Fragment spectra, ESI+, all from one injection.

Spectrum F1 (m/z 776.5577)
strong (>30%): 184.075
medium (5-30%): 124.999 [C2H6O4P+] 146.982 385.280 386.276 392.293 478.328 [C24H49NO6P+] 635.534 776.558 [precursor]
weak (<5%): 508.295
Interpretation: Tentative composition C45H79NO7P+. Class: Glycerophospholipids. Observed at 450 s.

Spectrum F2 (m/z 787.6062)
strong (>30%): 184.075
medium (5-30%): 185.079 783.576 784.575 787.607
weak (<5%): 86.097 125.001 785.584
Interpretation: Tentative composition C44H85NO8P+. Class: Glycerophospholipids. The selected precursor is its M+1 isotope peak. Observed at 453 s.

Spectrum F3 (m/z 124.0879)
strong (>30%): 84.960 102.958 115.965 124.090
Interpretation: Tentative composition C6H10N3+. This scan alone may not settle the call. Observed at 453 s.

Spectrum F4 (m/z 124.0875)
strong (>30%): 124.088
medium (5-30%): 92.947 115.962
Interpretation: Tentative composition C6H10N3+. This scan alone may not settle the call. Observed at 454 s.

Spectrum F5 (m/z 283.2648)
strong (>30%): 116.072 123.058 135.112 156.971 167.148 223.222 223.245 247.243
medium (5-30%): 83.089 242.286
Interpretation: Tentative composition C18H35O2+. Some main peaks are unassigned, so the spectrum may be mixed. Observed at 457 s.

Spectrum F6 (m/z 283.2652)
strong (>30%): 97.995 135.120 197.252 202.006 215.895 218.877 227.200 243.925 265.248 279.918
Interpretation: Tentative composition C18H35O2+. This scan alone may not settle the call. Some main peaks are unassigned, so the spectrum may be mixed. Observed at 458 s.

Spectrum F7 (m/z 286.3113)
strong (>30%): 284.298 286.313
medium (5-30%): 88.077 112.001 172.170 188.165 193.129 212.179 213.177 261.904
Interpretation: Tentative composition C18H40NO+. This scan alone may not settle the call. Observed at 459 s.

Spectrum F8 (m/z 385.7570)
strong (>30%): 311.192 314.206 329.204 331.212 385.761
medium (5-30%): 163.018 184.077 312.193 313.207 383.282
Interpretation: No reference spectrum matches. No formula scored well. Observed at 465 s.

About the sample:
Organism or sample type: Mus musculus
Mass spectrometer: maXis
Material: fetal brain
Treatment: saline, Streptococcus
Title: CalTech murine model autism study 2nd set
